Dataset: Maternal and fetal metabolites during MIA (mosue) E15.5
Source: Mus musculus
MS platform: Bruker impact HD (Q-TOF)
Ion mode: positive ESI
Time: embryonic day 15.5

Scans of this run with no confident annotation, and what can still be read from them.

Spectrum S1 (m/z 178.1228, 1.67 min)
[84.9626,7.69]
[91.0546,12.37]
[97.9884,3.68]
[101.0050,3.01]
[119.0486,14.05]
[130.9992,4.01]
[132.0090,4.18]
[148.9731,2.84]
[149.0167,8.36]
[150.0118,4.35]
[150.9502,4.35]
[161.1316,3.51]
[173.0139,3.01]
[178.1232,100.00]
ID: The ion is C11H16NO+.

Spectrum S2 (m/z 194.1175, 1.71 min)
[89.0581,5.29]
[123.9535,3.47]
[128.9386,3.47]
[133.0444,7.12]
[133.0731,4.38]
[135.0433,45.26] C8H7O2+
[136.0461,4.02]
[149.9474,4.02]
[165.9887,5.84]
[168.9273,3.65]
[170.9633,3.65]
[171.0097,4.38]
[188.0407,6.38]
[194.1171,100.00] C11H16NO2+ precursor
ID: Best ion formula, uncertain: C11H16NO2+. Confidence 0.88.

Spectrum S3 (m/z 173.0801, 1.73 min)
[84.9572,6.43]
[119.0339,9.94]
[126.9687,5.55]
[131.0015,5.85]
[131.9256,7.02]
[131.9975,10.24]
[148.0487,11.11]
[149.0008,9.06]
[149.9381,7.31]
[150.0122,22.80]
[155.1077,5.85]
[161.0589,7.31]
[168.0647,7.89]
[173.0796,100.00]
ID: Best ion formula, uncertain: C8H13O4+. May be an in-source fragment.

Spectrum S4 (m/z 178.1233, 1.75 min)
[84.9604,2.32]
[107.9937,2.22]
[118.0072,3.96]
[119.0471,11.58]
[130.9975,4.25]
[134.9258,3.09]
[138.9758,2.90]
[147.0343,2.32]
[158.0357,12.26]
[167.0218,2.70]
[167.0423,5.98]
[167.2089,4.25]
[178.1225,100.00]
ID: The ion is C11H16NO+. This scan alone may not settle the call.

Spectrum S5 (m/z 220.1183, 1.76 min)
[90.0554,18.27] C3H8NO2+
[98.0244,1.99]
[103.0764,2.71]
[116.0346,3.39] C4H6NO3+ from *C(=O)NCCC(=O)O
[124.0767,2.09]
[131.0514,0.94]
[142.0886,2.83]
[160.0906,1.17]
[174.1185,1.45]
[184.0975,9.22]
[196.9611,1.07]
[199.9451,1.15]
[202.1061,13.01] C9H16NO4+
[220.1186,100.00] C9H18NO5+ precursor
ID: [M+H]+ of C9H17NO5, probably pantothenic acid, CC(C)(CO)C(O)C(=O)NCCC(=O)O. This scan alone may not settle the call. Confidence 0.87.
Ranked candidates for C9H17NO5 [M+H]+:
- pantothenic acid, CC(C)(CO)C(O)C(=O)NCCC(=O)O 87%
- something else 13%

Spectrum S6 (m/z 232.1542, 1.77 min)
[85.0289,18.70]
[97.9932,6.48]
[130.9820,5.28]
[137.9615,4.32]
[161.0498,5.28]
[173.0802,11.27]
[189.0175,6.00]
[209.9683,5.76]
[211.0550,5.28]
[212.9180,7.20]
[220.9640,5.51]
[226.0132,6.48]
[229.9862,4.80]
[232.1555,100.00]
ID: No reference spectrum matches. Formula: undetermined. Neutral losses: C3H9N to 173.0802.

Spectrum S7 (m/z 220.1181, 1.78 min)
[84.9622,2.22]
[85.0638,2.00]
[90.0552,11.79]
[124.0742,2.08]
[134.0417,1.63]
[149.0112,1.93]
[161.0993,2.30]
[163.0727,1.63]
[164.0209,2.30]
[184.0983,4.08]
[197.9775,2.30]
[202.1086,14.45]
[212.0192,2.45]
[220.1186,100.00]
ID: The ion is C9H18NO5+. This scan alone may not settle the call.

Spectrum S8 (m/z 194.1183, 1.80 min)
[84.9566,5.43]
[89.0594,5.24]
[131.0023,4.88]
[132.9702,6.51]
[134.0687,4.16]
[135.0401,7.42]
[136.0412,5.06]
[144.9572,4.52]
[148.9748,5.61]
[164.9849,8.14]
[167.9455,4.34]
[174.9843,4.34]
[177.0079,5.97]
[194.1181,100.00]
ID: Best ion formula, uncertain: C11H16NO2+. This scan alone may not settle the call.

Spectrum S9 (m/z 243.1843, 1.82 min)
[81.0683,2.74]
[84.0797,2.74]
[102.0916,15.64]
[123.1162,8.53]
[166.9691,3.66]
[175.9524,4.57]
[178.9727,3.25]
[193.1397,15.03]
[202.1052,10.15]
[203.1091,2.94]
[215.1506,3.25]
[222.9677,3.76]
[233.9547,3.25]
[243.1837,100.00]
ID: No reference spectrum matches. Formula: undetermined.

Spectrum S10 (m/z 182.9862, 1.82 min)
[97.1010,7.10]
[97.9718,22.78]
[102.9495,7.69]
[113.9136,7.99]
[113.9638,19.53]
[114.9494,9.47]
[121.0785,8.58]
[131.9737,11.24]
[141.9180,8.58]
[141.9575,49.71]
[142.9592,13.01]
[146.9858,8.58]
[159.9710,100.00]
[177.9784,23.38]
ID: Likely inorganic or metal-containing ion. Confidence 0.80.

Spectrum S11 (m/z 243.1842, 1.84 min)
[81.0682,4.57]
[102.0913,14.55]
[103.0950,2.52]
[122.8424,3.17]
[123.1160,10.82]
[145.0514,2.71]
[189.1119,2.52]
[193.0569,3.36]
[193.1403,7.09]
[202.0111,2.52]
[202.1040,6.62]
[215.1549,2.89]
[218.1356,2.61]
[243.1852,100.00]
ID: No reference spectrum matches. Formula: undetermined.

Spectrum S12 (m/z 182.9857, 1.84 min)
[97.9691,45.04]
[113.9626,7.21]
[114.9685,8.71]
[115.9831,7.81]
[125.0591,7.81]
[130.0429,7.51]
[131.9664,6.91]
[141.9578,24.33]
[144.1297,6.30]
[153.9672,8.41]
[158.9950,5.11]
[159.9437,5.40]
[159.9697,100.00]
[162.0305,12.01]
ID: Likely inorganic or metal-containing ion. Confidence 0.80.

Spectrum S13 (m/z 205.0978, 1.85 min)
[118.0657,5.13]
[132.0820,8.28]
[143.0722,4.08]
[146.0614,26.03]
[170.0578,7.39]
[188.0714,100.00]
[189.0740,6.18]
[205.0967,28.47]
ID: Best ion formula, uncertain: C11H13N2O2+. This scan alone may not settle the call.

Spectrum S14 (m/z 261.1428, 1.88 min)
[86.0597,6.43] C4H8NO+
[86.0967,9.98] C5H12N+
[130.0498,11.08] C5H8NO3+
[132.1012,30.81] C6H14NO2+
[142.0491,7.76] C6H8NO3+
[168.9731,5.76]
[172.9828,9.53]
[183.0964,7.98] C5H15N2O5+
[198.1125,10.20] C10H16NO3+
[199.0724,6.43]
[243.1327,6.43] C11H19N2O4+
[243.1944,7.76]
[245.0735,6.87]
[261.1435,100.00] C11H21N2O5+ precursor
ID: [M+H]+ of C11H20N2O5; a weak lead is gamma-Glutamylleucine, CC(C)CC(NC(=O)CCC(N)C(=O)O)C(=O)O or something close to it. Likely class: Carboxylic acids and derivatives. Confidence 0.51.
Ranked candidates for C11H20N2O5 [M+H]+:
- gamma-Glutamylleucine, CC(C)CC(NC(=O)CCC(N)C(=O)O)C(=O)O 36%
- gamma-Glu-Ile, CCC(C)C(NC(=O)CCC(N)C(=O)O)C(=O)O 4%
- something else 60%

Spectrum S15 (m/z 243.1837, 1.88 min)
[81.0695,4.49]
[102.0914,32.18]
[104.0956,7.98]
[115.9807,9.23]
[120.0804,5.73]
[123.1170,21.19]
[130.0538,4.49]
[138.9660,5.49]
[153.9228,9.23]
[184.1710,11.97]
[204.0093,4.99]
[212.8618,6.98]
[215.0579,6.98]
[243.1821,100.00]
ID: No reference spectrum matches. Formula: undetermined.

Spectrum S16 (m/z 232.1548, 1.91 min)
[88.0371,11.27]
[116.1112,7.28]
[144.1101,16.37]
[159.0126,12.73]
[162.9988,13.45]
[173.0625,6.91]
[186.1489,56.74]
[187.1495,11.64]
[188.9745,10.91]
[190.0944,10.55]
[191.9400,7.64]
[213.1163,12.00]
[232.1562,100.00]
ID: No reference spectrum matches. Candidate ion formulas, none certain: C11H22NO4+ (17% of fragment height). Neutral losses: CH2O2 to 186.1489.

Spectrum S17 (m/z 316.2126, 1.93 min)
[85.0708,2.08]
[105.0310,1.78]
[143.1272,1.59]
[149.0601,2.94] C9H9O2+
[159.0672,4.10] C10H9NO+•
[176.0894,3.43]
[216.1214,20.89] C10H18NO4+
[225.8584,2.76]
[261.1322,3.06]
[270.9411,2.14]
[274.8668,1.90]
[292.9300,1.96]
[299.2591,2.14]
[316.2129,100.00] C16H30NO5+ precursor
ID: Ion C16H30NO5+, likely [M+H]+ of C16H29NO5; structure open. This scan alone may not settle the call. Confidence 0.76.
Ranked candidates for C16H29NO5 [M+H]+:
- COC(=O)CCC(=O)OCCN1C(C)(C)CC(O)CC1(C)C 31%
- C=C(CC(=O)OC)OOCCN1C(C)(C)CC(O)CC1(C)C 13%
- something else 56%

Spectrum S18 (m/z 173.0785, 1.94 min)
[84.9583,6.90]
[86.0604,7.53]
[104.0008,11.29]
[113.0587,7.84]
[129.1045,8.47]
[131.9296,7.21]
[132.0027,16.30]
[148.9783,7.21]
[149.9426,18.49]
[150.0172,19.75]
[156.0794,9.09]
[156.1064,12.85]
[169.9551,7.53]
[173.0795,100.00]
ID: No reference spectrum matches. Formula: undetermined.

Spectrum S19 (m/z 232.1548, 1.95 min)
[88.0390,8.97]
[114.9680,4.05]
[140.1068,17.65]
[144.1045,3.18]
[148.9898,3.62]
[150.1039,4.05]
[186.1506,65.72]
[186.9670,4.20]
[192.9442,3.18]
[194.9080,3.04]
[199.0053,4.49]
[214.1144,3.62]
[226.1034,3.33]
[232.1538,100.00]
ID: Best ion formula, uncertain: C11H22NO4+.

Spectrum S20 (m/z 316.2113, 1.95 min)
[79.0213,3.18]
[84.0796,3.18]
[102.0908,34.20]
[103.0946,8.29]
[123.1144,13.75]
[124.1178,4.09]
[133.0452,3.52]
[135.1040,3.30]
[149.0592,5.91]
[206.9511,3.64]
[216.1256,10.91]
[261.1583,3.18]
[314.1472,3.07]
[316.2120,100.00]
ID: Best ion formula, uncertain: C16H30NO5+.

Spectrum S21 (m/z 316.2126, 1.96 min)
[81.0683,1.48]
[102.0911,20.41] C5H12NO+
[103.0935,3.10]
[123.1165,8.91] C9H15+
[124.1220,1.97]
[130.0471,1.03]
[176.0915,1.20] C7H14NO4+
[185.1695,1.00]
[238.9195,0.94]
[316.2126,100.00] C16H30NO5+ precursor
ID: Ion C16H30NO5+, likely [M+H]+ of C16H29NO5; structure open. This scan alone may not settle the call. Confidence 0.76.
Ranked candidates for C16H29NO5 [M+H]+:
- COC(=O)CCC(=O)OCCN1C(C)(C)CC(O)CC1(C)C 31%
- C=C(CC(=O)OC)OOCCN1C(C)(C)CC(O)CC1(C)C 13%
- something else 56%

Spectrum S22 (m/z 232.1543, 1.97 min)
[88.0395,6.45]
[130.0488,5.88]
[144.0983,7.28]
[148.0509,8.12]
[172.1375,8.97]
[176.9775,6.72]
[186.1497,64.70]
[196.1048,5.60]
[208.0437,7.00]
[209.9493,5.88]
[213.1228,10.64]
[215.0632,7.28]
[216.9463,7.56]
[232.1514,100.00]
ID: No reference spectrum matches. Formula: undetermined.

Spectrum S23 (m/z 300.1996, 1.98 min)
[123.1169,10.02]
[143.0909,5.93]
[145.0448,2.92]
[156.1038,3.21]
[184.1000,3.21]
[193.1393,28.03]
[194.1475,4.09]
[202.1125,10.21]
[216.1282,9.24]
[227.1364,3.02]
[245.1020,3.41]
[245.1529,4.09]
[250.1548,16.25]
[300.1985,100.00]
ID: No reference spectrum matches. Formula: undetermined.

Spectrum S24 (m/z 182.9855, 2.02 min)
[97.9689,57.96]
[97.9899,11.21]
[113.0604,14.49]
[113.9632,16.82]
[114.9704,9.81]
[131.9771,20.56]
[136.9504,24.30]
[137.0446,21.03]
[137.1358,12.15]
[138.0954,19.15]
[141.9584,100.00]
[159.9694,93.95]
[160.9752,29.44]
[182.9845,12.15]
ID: Likely inorganic or metal-containing ion. Confidence 0.80.

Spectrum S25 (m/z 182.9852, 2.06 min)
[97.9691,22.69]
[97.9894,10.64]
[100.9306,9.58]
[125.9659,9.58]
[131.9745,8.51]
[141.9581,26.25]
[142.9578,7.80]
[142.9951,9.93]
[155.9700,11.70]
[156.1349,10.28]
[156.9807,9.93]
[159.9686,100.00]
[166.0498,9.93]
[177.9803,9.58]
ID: Likely inorganic or metal-containing ion. Confidence 0.80.

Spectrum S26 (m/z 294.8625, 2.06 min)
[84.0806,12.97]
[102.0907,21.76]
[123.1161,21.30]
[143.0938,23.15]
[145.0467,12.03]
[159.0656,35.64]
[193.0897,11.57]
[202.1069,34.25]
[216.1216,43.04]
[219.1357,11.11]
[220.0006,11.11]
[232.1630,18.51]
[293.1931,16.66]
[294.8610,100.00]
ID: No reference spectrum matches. Formula: undetermined.

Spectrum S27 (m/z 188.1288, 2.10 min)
[79.0224,14.60]
[97.9915,8.76]
[113.9592,10.95]
[116.9648,10.95]
[134.0246,9.12]
[135.0762,8.76]
[143.9987,11.68]
[146.9711,10.22]
[159.0102,9.49]
[169.0226,9.12]
[169.1169,14.60]
[170.0781,13.13]
[170.1174,100.00] C9H16NO2+
[170.9128,8.76]
ID: Ion C9H18NO3+, likely [M+H]+ of C9H17NO3; structure open. Confidence 0.80.

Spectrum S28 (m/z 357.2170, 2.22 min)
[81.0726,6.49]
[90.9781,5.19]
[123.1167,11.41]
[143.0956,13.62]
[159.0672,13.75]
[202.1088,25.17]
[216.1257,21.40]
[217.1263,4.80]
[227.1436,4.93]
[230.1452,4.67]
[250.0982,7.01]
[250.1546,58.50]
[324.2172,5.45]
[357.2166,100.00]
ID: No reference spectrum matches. Candidate ion formulas, none certain: C21H29N2O3+ (49% of fragment height).

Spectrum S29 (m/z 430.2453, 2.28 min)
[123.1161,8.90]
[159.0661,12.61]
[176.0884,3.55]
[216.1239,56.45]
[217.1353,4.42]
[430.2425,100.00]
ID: Best ion formula, uncertain: C21H36NO8+. This scan alone may not settle the call.
